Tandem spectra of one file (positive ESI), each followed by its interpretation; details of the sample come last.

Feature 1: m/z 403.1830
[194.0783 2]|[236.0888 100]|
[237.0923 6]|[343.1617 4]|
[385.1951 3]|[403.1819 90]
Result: Best ion formula, uncertain: C19H28N2NaO6+. This ion alone may not settle the call. It comes off at 4.4 min.

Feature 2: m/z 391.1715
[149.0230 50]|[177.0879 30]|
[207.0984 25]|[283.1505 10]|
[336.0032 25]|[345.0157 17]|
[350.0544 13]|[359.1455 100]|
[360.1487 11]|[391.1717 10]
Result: Mass differences fit CH4O to 359.1455. Likely formula C19H28O7 ([M+Na]+, ion C19H28NaO7+). It comes off at 4.4 min.

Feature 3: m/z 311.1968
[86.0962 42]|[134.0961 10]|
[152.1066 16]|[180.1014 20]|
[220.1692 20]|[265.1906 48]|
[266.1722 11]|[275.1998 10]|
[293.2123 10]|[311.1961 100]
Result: Mass differences fit CH2O2 to 265.1906. Best ion formula, uncertain: C16H27N2O4+. A better scan would help confirm this. It comes off at 4.4 min.

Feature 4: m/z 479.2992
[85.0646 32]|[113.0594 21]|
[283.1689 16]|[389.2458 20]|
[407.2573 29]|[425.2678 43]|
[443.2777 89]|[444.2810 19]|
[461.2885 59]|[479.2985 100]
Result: Mass differences fit H2O to 461.2885, 2 H2O to 443.2777, 3 H2O to 425.2678. Fragments: 461.2885 C27H41O6+, 443.2777 C27H39O5+. Likely formula C27H42O7 ([M+H]+, ion C27H43O7+). Class: Steroids and steroid derivatives. It comes off at 4.4 min.

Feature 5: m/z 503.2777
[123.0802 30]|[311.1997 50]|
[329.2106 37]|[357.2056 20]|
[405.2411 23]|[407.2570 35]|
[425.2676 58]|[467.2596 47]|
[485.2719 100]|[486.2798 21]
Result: By mass alone: 123.0802 C8H11O+. It comes off at 4.4 min.

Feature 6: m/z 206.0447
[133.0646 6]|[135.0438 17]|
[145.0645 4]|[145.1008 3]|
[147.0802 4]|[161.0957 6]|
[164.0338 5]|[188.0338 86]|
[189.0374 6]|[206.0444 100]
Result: Mass differences fit H2O to 188.0338. Peaks explained: 188.0338 C10H6NO3+, 164.0338 C8H6NO3+, 135.0438 C8H7O2+. Best ion formula, uncertain: C10H8NO4+. It comes off at 4.4 min.

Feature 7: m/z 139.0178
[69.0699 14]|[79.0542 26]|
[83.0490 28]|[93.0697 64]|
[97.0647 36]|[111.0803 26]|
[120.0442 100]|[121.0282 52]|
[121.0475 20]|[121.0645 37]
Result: Likely calcium adduct ion: CaC4H7N2O+. A better scan would help confirm this. It comes off at 4.4 min.

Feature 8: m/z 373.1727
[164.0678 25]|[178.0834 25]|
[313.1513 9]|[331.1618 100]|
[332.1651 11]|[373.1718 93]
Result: Mass differences fit C2H2O to 331.1618. Peaks explained: 331.1618 C16H24N2NaO4+, 164.0678 C7H11NNaO2+. Best ion formula, uncertain: C18H26N2NaO5+. It comes off at 4.4 min.
Chance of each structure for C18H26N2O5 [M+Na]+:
  COC(=O)C(Cc1ccc(O)cc1)NC(=O)C(CC(C)C)NC(C)=O, p=0.06
  COc1ccc(N(CCC(=O)NCC2CCCO2)C(C)=O)c(OC)c1, p=0.05
  COc1ccc(N(CCNC(=O)C2CCOCC2)C(C)=O)c(OC)c1, p=0.04
  none of these, p=0.85

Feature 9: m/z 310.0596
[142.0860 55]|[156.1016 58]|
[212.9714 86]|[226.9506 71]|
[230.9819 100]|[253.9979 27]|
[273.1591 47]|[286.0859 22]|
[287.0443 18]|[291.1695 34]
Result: Mass differences fit C4H8 to 253.9979. By mass alone: 156.1016 C8H14NO2+, 142.0860 C7H12NO2+. It comes off at 4.4 min.

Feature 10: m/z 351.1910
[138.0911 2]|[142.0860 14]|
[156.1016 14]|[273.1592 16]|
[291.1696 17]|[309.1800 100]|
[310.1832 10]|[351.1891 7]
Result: Mass differences fit C2H2O to 309.1800, C2H4O2 to 291.1696. By mass alone: 156.1016 C8H14NO2+, 142.0860 C7H12NO2+. Candidate ion formulas, none certain: C18H27N2O5+ 0.75. If right, neutral C18H26N2O5, [M+H]+. It comes off at 4.4 min.

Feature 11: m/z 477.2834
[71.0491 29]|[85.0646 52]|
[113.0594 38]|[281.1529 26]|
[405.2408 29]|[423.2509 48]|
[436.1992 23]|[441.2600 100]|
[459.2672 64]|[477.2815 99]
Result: Mass differences fit 3 H2O to 423.2509. Likely formula C27H40O7 ([M+H]+, ion C27H41O7+). It comes off at 4.4 min.

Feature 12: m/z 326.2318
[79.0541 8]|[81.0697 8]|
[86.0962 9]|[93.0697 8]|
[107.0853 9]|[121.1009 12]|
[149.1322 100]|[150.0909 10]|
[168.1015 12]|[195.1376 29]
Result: Likely formula C18H31NO4 ([M+H]+, ion C18H32NO4+). It comes off at 4.5 min.
Chance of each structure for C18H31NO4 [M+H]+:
  N-<9,10-dihydrojasmonoyl>-(S)-isoleucine, CCCCCC1C(=O)CCC1CC(=O)NC(C(=O)O)C(C)CC, p=0.19
  none of these, p=0.81

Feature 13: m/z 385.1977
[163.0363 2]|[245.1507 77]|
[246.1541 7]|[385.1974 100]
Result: Likely formula C21H30O5 ([M+Na]+, ion C21H30NaO5+). It comes off at 4.5 min.
Chance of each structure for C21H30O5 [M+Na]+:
  Talarolutin A, CC1CC(=O)C2=C(O1)OC1(C)CCC3C(C)(C)C(O)CC(=O)C3(C)C1C2, p=0.06
  CC1CC(=O)C2=C(O1)OC1(C)CCC3(O)C(C)(C)CCC(=O)C3(C)C1C2, p=0.04
  none of these, p=0.90

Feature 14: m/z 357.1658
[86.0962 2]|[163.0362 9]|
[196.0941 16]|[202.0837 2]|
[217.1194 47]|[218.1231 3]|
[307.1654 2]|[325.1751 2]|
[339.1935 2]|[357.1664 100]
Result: Best ion formula, uncertain: C19H26NaO5+. A better scan would help confirm this. It comes off at 4.5 min.

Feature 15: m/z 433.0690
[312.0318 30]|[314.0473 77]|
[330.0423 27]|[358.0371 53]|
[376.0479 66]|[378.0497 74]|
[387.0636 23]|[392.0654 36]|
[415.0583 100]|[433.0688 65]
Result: Likely iron adduct ion: FeC18H21N2O7+. It comes off at 4.5 min.

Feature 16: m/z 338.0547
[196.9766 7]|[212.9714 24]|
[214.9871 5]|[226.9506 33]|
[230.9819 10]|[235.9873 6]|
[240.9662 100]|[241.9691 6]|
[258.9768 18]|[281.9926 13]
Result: Likely inorganic or metal-containing ion. It comes off at 4.5 min.

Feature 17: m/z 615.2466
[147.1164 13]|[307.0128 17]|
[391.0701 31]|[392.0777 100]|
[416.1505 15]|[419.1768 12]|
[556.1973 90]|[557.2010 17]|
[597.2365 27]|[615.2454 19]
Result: Mass differences fit H2O to 597.2365. By mass alone: 147.1164 C11H15+. Candidate ion formulas, none certain: C30H36FN4O9+ 0.80; C30H39N4O8S+ 0.20. If right, neutral C30H35FN4O9, [M+H]+. It comes off at 4.5 min.

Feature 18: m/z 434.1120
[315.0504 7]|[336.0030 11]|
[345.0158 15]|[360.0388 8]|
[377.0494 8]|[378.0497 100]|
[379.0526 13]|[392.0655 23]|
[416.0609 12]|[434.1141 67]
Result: Mass differences fit C3H6 to 392.0655, C4H8 to 378.0497. It comes off at 4.5 min.

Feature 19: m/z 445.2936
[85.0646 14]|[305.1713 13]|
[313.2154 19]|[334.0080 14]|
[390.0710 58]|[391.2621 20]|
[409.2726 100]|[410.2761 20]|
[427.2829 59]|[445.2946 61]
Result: Mass differences fit H2O to 427.2829, 2 H2O to 409.2726, 3 H2O to 391.2621. Likely formula C27H40O5 ([M+H]+, ion C27H41O5+). It comes off at 4.5 min.

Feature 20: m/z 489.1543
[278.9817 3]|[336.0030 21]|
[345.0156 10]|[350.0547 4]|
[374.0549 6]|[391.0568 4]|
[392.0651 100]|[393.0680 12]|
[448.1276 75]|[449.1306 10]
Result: No annotation. It comes off at 4.5 min.

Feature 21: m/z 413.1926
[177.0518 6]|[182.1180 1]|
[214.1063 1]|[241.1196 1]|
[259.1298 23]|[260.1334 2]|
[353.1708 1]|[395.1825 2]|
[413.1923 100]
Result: Likely formula C22H30O6 ([M+Na]+, ion C22H30NaO6+). It comes off at 4.5 min.

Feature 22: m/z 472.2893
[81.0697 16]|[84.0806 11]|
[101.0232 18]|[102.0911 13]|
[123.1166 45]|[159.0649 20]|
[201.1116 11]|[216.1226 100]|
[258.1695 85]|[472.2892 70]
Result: Best ion formula, uncertain: C24H42NO8+. A better scan would help confirm this. It comes off at 4.5 min.

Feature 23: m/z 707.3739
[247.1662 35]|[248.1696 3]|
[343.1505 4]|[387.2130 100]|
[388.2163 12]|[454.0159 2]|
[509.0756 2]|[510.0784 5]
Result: Candidate ion formulas, none certain: C39H56NaO10+ 0.44. It comes off at 4.5 min.

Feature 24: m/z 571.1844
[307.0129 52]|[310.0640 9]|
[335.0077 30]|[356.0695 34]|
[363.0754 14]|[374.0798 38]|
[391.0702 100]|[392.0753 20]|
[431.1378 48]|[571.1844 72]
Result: Candidate ion formulas, none certain: C27H31N4O8S+ 0.36. It comes off at 4.5 min.

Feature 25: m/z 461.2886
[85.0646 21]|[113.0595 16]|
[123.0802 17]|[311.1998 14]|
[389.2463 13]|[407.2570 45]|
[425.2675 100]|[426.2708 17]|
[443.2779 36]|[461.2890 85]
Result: Mass differences fit H2O to 443.2779, 2 H2O to 425.2675, 3 H2O to 407.2570. Likely formula C27H40O6 ([M+H]+, ion C27H41O6+). Class: Steroids and steroid derivatives. It comes off at 4.5 min.

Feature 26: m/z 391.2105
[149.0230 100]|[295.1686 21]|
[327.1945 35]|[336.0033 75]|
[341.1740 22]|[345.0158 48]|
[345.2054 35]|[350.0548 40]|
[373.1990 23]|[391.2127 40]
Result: Mass differences fit H2O to 373.1990, CH2O2 to 345.2054, CH2O2 + H2O to 327.1945. Main product ions: 345.2054 C21H29O4+, 149.0230 C8H5O3+. Likely formula C22H30O6 ([M+H]+, ion C22H31O6+). It comes off at 4.5 min.

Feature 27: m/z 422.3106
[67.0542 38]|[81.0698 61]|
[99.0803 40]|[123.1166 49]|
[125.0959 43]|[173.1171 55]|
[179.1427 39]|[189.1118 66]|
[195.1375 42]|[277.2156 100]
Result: Assigned ions: 277.2156 C18H29O2+, 189.1118 C9H17O4+, 173.1171 C9H17O3+, 81.0698 C6H9+. Likely the lipid MG 18:1;O3 (C21H40O7, [M+NH4]+). It comes off at 4.6 min.

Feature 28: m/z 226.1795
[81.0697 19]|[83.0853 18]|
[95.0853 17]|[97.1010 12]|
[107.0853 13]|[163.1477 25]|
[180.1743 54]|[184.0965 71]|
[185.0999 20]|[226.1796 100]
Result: Mass differences fit CH2O2 to 180.1743. Assigned ions: 180.1743 C12H22N+, 163.1477 C12H19+, 81.0697 C6H9+. The ion is C13H24NO2+. It comes off at 4.6 min.

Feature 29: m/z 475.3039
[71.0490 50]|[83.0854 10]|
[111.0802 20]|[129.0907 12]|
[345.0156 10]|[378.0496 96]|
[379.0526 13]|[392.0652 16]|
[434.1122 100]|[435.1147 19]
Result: Best ion formula, uncertain: C28H43O6+. Some main peaks are unassigned, so the spectrum may be mixed. It comes off at 4.6 min.

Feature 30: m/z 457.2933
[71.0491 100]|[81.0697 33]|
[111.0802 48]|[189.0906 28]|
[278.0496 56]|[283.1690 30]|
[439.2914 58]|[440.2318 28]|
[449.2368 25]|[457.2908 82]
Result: By mass alone: 111.0802 C7H11O+, 81.0697 C6H9+, 71.0491 C4H7O+. It comes off at 4.6 min.

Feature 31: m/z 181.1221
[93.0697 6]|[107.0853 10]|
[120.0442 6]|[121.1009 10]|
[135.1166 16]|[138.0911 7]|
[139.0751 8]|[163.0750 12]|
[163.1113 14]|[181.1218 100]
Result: Mass differences fit H2O to 163.1113, C3H6 to 139.0751, CH2O2 to 135.1166. Assigned ions: 163.1113 C11H15O+, 135.1166 C10H15+, 107.0853 C8H11+. [M+H]+ of C11H16O2; best candidate, uncertain: Dihydroactinidiolide, CC1(C)CCCC2(C)OC(=O)C=C12. It comes off at 4.6 min.
Chance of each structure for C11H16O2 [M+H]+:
  Dihydroactinidiolide, CC1(C)CCCC2(C)OC(=O)C=C12, p=0.58
  5-(but-3-en-1-yl)-3-propylfuran-2(5H)-one, C=CCCC1C=C(CCC)C(=O)O1, p=0.11
  7E,10-undecadien-4-olide, C=CCC=CCCC1CCC(=O)O1, p=0.08
  none of these, p=0.23

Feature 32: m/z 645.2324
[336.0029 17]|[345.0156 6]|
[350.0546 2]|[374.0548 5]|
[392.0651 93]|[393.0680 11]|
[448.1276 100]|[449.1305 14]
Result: Best ion formula, uncertain: C33H39O13+. The selected precursor is its M+2 isotope peak. It comes off at 4.7 min.

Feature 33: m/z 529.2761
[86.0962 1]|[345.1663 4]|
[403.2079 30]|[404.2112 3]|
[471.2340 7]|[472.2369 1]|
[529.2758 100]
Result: Assigned ions: 471.2340 C25H36NaO7+, 403.2079 C21H32NaO6+, 345.1663 C18H26NaO5+. Likely formula C28H42O8 ([M+Na]+, ion C28H42NaO8+). It comes off at 4.7 min.

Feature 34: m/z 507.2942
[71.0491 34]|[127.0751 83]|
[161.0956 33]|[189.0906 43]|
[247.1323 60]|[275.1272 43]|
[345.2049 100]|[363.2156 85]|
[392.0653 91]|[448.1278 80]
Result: Best ion formula, uncertain: C28H43O8+. It comes off at 4.7 min.

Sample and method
Species: Alternaria
Acquired on: Q Exactive
Study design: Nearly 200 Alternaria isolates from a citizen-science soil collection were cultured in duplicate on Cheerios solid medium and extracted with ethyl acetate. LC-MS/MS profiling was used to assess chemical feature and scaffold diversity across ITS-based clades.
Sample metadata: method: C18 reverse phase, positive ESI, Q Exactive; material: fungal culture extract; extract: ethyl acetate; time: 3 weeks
Project: Chemical and Genetic Fungal Diversity
Keywords: LCMS, ALTERNARIA
